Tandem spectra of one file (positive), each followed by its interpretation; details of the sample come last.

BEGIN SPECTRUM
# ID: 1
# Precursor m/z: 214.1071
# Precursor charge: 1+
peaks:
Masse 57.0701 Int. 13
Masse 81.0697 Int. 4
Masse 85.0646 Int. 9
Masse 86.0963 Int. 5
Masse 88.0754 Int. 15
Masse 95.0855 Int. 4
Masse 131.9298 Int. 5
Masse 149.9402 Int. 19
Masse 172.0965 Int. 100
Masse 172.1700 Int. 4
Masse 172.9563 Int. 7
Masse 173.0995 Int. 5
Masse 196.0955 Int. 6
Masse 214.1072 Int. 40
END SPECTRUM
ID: Ion C10H16NO4+, likely [M+H]+ of C10H15NO4; structure open. (p = 0.86). Observed at 5.3 min.
Annotated peaks: 214.1072 precursor; 172.0965 C8H14NO3+ (loss of C2H2O); 88.0754 C4H10NO+ (loss of C6H6O3); 86.0963 C5H12N+ (loss of C5H4O4); 85.0646 C5H9O+ (loss of C5H7NO3); 57.0701 C4H9+ (loss of C6H7NO4)

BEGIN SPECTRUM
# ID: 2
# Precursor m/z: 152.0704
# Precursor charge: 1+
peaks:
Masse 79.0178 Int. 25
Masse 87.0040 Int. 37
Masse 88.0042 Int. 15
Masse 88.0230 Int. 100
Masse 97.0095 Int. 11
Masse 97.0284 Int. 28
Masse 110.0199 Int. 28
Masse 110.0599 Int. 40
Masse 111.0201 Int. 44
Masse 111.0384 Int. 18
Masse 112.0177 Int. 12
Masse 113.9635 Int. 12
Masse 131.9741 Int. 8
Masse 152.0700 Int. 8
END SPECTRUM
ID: Ion C8H10NO2+, likely [M+H]+ of C8H9NO2; structure open. Some main peaks are unassigned, so the spectrum may be mixed. Observed at 5.4 min.

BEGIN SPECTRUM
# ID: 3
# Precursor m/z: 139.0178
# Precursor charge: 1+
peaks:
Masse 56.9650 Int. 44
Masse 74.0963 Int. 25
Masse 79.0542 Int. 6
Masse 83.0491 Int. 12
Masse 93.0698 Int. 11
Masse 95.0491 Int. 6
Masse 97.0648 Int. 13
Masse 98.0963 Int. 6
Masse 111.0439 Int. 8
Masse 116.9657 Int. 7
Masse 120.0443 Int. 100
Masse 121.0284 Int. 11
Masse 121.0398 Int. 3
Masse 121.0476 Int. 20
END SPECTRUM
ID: Reads as calcium adduct ion (CaC4H7N2O+). This scan alone may not settle the call. (p = 0.77). Observed at 5.4 min.

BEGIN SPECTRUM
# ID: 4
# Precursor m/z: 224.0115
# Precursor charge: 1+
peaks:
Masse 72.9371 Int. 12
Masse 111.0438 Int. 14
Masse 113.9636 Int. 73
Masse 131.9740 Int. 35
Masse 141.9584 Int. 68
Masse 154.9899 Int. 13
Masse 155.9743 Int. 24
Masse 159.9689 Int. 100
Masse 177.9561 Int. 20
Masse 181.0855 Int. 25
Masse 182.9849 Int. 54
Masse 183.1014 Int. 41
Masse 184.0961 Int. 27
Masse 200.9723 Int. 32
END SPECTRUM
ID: Reads as iron adduct ion (FeC7H10N3O2+). (p = 0.90). Observed at 5.4 min.

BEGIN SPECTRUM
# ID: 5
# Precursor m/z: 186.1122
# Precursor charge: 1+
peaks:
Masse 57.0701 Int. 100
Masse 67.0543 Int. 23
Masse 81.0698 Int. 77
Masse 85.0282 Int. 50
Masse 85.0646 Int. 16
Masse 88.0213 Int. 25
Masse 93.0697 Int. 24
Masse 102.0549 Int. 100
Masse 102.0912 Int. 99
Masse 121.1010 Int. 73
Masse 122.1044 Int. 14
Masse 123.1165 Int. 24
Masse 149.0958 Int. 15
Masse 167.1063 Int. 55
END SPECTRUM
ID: Ion C9H16NO3+, likely [M+H]+ of C9H15NO3; structure open. (p = 0.81). Observed at 5.4 min.
Annotated peaks: 102.0912 C5H12NO+ (loss of C4H4O2); 102.0549 C4H8NO2+ (loss of C5H8O); 93.0697 C7H9+ (loss of C2H7NO3); 85.0646 C5H9O+ (loss of C4H7NO2); 85.0282 C4H5O2+ (loss of C5H11NO); 81.0698 C6H9+ (loss of C3H7NO3); 67.0543 C5H7+ (loss of C4H9NO3); 57.0701 C4H9+ (loss of C5H7NO3)
Ranked candidates for C9H15NO3 [M+H]+: 0.07 CC(=O)CC(=O)NC(=O)CC(C)C (in silico); 0.06 2-methyl-N-(3-oxobutanoyl)butanamide, CCC(C)C(=O)NC(=O)CC(C)=O; 0.04 N-(3-oxobutanoyl)pentanamide, CCCCC(=O)NC(=O)CC(C)=O; 0.83 not listed

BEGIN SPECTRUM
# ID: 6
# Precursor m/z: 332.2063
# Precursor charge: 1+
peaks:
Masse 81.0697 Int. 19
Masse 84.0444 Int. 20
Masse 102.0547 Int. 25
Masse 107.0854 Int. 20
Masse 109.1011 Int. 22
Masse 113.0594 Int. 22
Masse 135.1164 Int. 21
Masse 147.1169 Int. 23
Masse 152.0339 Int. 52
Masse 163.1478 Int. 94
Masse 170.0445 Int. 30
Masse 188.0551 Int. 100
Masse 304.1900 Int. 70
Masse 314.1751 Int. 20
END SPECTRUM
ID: Low-mass fragments fit 163.1478 C12H19+, 147.1169 C11H15+, 135.1164 C10H15+, 113.0594 C6H9O2+, 109.1011 C8H13+, 107.0854 C8H11+, 102.0547 C4H8NO2+, 84.0444 C4H6NO+, 81.0697 C6H9+. Possible markers: 84.0444 (glutamate or glutamine fragment). Observed at 5.4 min.

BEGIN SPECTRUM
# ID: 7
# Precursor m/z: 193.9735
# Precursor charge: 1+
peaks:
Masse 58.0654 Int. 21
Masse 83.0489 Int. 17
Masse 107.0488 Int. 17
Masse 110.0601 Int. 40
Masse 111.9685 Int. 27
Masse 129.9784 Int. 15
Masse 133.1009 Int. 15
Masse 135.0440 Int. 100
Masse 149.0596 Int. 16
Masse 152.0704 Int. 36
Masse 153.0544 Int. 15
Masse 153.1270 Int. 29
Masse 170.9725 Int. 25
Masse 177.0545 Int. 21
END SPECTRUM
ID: Unassigned. Observed at 5.4 min.

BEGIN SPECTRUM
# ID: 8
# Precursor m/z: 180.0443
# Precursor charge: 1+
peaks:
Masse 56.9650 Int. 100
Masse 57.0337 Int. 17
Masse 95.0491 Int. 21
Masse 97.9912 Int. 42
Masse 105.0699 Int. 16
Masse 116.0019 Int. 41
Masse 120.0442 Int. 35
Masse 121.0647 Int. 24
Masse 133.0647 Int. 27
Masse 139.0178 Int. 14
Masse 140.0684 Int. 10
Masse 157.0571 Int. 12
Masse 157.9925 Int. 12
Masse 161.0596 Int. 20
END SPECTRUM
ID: Reads as calcium adduct ion (CaC6H10N3O+). This scan alone may not settle the call. (p = 0.76). Observed at 5.5 min.

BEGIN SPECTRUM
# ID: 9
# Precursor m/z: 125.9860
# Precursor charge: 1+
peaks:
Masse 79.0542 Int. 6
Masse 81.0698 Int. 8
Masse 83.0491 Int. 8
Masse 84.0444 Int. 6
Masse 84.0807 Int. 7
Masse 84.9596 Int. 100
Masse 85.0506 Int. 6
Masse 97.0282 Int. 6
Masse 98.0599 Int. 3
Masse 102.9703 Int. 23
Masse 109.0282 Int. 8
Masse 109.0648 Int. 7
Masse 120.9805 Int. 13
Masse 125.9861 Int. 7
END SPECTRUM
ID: Reads as calcium adduct ion (CaC3H4NO2+). (p = 0.65). Observed at 5.5 min.

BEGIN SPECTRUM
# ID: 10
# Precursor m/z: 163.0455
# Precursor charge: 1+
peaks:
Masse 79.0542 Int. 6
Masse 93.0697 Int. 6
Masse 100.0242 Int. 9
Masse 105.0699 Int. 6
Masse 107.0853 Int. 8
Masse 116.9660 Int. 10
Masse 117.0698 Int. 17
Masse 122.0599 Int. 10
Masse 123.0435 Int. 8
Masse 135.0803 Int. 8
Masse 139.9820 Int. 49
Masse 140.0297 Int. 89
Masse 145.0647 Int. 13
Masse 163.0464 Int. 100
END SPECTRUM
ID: Low-mass fragments fit 117.0698 C9H9+. Observed at 5.5 min.

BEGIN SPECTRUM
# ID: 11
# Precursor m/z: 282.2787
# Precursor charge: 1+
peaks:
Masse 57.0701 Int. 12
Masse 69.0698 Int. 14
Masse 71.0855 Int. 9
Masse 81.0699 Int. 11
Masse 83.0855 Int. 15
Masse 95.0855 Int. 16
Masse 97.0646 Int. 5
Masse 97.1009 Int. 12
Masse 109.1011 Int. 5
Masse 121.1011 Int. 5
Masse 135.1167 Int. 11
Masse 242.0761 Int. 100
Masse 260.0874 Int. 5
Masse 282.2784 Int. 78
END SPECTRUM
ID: Composition C18H36NO+; not identified further. Observed at 5.5 min.

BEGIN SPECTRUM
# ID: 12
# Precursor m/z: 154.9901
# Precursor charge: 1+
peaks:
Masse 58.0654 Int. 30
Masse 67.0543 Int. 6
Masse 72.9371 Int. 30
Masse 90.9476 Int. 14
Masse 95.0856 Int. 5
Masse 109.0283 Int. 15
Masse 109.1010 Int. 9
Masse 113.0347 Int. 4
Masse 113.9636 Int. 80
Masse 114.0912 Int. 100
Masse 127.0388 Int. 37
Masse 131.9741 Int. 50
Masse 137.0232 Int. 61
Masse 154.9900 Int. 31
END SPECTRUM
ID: Reads as iron adduct ion (FeC4H7N2O+). (p = 0.93). Observed at 5.5 min.

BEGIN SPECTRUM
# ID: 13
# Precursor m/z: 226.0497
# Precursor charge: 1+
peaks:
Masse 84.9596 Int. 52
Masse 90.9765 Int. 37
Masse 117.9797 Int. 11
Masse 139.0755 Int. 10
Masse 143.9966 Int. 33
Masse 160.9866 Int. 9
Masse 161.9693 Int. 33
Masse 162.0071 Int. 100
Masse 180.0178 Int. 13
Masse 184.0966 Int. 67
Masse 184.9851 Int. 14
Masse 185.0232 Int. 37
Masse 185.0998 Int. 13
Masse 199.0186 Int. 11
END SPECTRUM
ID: No confident match or formula. Observed at 5.5 min.

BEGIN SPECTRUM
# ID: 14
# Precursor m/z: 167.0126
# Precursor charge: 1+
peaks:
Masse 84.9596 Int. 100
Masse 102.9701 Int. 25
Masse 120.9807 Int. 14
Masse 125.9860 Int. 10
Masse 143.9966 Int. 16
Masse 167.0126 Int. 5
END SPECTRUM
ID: Reads as inorganic or metal-containing ion. (p = 0.80). Observed at 5.5 min.

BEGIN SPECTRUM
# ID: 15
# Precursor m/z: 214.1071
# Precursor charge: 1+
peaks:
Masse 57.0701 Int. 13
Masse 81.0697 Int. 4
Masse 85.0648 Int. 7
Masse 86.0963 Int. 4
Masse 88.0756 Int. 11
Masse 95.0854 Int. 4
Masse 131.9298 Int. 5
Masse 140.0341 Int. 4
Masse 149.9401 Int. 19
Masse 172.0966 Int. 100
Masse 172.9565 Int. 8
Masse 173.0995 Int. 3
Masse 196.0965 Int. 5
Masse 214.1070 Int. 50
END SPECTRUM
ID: Ion C10H16NO4+, likely [M+H]+ of C10H15NO4; structure open. (p = 0.86). Observed at 5.5 min.
Annotated peaks: 214.1070 precursor; 196.0965 C10H14NO3+ (loss of H2O); 172.0966 C8H14NO3+ (loss of C2H2O); 88.0756 C4H10NO+ (loss of C6H6O3); 86.0963 C5H12N+ (loss of C5H4O4); 85.0648 C5H9O+ (loss of C5H7NO3); 57.0701 C4H9+ (loss of C6H7NO4)

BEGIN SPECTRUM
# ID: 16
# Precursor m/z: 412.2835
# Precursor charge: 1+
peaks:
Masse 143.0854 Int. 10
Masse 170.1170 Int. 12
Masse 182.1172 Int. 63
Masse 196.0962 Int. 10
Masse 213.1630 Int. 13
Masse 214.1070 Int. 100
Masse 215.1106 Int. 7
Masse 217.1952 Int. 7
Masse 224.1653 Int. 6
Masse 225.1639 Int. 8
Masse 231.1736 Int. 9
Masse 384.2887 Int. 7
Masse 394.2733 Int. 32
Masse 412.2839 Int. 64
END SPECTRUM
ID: Composition C26H38NO3+; not identified further. Class: Prenol lipids. (p = 0.99). Observed at 5.5 min.
Annotated peaks: 412.2839 precursor; 394.2733 C26H36NO2+ (loss of H2O); 384.2887 C25H38NO2+ (loss of CO); 231.1736 C16H23O+ (loss of C10H15NO2); 225.1639 C17H21+ (loss of C9H17NO3); 217.1952 C16H25+ (loss of C10H13NO3); 213.1630 C16H21+ (loss of C10H17NO3); 196.0962 C10H14NO3+; 182.1172 C10H16NO2+; 170.1170 C9H16NO2+; 143.0854 C11H11+

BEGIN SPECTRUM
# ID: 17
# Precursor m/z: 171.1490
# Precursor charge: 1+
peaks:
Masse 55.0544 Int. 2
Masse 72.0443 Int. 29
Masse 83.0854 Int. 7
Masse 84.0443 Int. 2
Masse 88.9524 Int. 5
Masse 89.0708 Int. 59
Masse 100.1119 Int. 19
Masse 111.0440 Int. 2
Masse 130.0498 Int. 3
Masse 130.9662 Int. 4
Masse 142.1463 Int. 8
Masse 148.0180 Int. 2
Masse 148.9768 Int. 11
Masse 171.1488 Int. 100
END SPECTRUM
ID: Tentatively 3-Cyclohexyl-1,1-dimethylurea, CN(C)C(=O)NC1CCCCC1 (C9H18N2O, [M+H]+). (p = 0.62). Observed at 5.6 min.
Annotated peaks: 171.1488 precursor; 100.1119 C6H14N+ (loss of C3H5NO); 89.0708 C3H9N2O+ (loss of C6H10); 83.0854 C6H11+ (loss of C3H8N2O); 72.0443 C3H6NO+ (loss of C6H13N); 55.0544 C4H7+ (loss of C5H12N2O)
Ranked candidates for C9H18N2O [M+H]+: 0.62 3-Cyclohexyl-1,1-dimethylurea, CN(C)C(=O)NC1CCCCC1; 0.38 not listed

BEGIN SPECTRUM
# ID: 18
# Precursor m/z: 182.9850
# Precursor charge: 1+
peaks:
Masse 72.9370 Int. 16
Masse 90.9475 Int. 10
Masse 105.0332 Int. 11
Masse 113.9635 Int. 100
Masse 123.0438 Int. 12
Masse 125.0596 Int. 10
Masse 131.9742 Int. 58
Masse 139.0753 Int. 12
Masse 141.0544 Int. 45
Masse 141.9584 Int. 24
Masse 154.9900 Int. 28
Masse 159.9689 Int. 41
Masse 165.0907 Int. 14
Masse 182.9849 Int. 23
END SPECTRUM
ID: Reads as iron adduct ion (FeC5H7N2O2+). (p = 0.80). Observed at 5.6 min.

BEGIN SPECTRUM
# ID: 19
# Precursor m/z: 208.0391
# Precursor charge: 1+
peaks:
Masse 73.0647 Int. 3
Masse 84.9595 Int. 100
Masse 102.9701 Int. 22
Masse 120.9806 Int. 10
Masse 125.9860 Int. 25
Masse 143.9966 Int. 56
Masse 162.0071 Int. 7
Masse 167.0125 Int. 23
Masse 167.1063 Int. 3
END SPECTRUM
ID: Reads as calcium adduct ion (CaC7H10N3O2+). (p = 0.63). Observed at 5.6 min.

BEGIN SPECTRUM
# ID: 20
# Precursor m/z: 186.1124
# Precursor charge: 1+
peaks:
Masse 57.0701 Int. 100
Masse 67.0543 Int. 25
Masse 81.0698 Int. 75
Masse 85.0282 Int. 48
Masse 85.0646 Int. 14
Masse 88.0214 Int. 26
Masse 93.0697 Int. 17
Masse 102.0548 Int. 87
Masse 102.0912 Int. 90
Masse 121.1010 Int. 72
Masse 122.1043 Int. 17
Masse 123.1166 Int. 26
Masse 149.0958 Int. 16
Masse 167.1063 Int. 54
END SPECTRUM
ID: Ion C9H16NO3+, likely [M+H]+ of C9H15NO3; structure open. (p = 0.81). Observed at 5.6 min.
Annotated peaks: 102.0912 C5H12NO+ (loss of C4H4O2); 102.0548 C4H8NO2+ (loss of C5H8O); 93.0697 C7H9+ (loss of C2H7NO3); 85.0646 C5H9O+ (loss of C4H7NO2); 85.0282 C4H5O2+ (loss of C5H11NO); 81.0698 C6H9+ (loss of C3H7NO3); 67.0543 C5H7+ (loss of C4H9NO3); 57.0701 C4H9+ (loss of C5H7NO3)
Ranked candidates for C9H15NO3 [M+H]+: 0.07 CC(=O)CC(=O)NC(=O)CC(C)C (in silico); 0.06 2-methyl-N-(3-oxobutanoyl)butanamide, CCC(C)C(=O)NC(=O)CC(C)=O; 0.04 N-(3-oxobutanoyl)pentanamide, CCCCC(=O)NC(=O)CC(C)=O; 0.83 not listed

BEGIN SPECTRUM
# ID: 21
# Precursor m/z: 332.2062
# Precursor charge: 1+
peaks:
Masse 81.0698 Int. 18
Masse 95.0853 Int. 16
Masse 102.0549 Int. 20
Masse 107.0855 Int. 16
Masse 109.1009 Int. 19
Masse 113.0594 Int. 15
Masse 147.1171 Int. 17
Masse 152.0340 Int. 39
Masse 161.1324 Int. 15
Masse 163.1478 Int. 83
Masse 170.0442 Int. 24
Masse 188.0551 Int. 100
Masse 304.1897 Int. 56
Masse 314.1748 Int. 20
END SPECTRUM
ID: Best ion formula, uncertain: C16H30NO6+. The call may need more than this one scan. (p = 0.55). Observed at 5.6 min.
Annotated peaks: 188.0551 C7H10NO5+ (loss of C9H20O); 170.0442 C7H8NO4+ (loss of C9H22O2); 163.1478 C12H19+ (loss of C4H11NO6); 161.1324 C12H17+ (loss of C4H13NO6); 152.0340 C7H6NO3+ (loss of C9H24O3); 147.1171 C11H15+ (loss of C5H15NO6); 113.0594 C6H9O2+; 109.1009 C8H13+; 107.0855 C8H11+; 95.0853 C7H11+; 81.0698 C6H9+

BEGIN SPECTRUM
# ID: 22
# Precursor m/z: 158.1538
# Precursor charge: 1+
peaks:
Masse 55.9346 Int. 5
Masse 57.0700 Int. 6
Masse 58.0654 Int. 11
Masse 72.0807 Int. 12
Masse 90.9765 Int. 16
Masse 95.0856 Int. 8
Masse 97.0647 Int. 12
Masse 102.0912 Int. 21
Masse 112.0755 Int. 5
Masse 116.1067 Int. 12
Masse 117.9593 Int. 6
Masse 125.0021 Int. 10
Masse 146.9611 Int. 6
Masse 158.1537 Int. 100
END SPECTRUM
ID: Ion C9H20NO+, likely [M+H]+ of C9H19NO; structure open. (p = 0.72). Observed at 5.6 min.
Annotated peaks: 158.1537 precursor; 116.1067 C6H14NO+ (loss of C3H6); 102.0912 C5H12NO+ (loss of C4H8); 95.0856 C7H11+ (loss of C2H9NO); 72.0807 C4H10N+ (loss of C5H10O); 58.0654 C3H8N+ (loss of C6H12O); 57.0700 C4H9+ (loss of C5H11NO)

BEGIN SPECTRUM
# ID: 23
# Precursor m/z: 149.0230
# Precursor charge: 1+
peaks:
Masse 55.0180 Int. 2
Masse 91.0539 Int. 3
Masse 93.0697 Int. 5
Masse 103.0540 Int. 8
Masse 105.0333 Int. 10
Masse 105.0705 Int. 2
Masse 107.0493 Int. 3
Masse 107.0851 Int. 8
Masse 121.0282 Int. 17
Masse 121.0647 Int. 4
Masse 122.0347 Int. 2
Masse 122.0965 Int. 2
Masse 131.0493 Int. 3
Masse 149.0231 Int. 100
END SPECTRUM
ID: Composition C8H5O3+; not identified further. Observed at 5.6 min.

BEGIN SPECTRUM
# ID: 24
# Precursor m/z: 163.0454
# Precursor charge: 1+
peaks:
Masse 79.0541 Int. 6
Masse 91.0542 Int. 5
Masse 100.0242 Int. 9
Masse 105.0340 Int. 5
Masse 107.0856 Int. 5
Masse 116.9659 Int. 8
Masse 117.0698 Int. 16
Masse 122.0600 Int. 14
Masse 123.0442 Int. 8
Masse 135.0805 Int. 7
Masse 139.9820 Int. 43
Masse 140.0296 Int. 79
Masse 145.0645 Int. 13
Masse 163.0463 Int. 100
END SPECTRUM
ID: Low-mass fragments fit 117.0698 C9H9+, 91.0542 C7H7+. Observed at 5.6 min.

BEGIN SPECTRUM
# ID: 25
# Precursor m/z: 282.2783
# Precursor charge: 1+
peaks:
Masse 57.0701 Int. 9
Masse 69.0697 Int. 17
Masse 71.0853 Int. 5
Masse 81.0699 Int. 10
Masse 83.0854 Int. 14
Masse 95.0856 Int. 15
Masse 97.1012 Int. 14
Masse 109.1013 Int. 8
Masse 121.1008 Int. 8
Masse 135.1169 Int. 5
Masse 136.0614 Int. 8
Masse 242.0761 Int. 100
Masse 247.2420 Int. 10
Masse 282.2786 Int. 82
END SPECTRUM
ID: Composition C18H36NO+; not identified further. Observed at 5.7 min.

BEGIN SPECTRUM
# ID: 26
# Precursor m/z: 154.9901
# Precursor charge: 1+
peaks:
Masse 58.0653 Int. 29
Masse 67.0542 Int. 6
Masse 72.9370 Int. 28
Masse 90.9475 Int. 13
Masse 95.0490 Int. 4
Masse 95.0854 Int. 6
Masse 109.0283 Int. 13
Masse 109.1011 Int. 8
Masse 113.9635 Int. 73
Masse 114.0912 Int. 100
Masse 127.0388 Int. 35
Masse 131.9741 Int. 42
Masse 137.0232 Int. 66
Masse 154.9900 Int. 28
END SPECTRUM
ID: Reads as iron adduct ion (FeC4H7N2O+). (p = 0.93). Observed at 5.7 min.

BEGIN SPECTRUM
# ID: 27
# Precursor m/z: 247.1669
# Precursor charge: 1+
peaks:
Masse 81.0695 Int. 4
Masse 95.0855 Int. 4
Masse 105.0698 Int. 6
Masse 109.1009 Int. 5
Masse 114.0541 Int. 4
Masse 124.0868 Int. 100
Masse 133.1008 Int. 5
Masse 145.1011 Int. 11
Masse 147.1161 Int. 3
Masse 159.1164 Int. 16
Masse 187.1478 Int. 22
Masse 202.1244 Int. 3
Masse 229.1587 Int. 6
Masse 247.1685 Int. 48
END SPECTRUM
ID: Best ion formula, uncertain: C16H23O2+. Observed at 5.7 min.

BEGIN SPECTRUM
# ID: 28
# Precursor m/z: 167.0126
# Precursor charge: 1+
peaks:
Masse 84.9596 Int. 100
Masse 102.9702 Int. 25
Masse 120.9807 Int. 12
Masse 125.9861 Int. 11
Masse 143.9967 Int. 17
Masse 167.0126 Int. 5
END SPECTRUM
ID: Reads as inorganic or metal-containing ion. (p = 0.80). Observed at 5.7 min.

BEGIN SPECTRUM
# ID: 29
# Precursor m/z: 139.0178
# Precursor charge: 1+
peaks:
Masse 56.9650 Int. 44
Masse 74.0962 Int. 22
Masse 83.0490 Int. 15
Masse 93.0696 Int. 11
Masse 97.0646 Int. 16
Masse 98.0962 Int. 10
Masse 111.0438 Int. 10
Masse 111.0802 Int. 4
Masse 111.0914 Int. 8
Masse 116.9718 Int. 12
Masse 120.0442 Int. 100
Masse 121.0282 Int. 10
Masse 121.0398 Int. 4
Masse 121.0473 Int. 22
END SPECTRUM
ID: Reads as calcium adduct ion (CaC4H7N2O+). This scan alone may not settle the call. (p = 0.77). Observed at 5.7 min.

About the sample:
Instrument: Q Exactive
Preparation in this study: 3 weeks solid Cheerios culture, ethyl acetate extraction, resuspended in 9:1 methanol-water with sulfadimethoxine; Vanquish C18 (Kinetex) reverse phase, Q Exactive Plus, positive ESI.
Run type: pooled QC
Method: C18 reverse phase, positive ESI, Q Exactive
Project: Chemical and Genetic Fungal Diversity
Keywords: LCMS, ALTERNARIA
Accession: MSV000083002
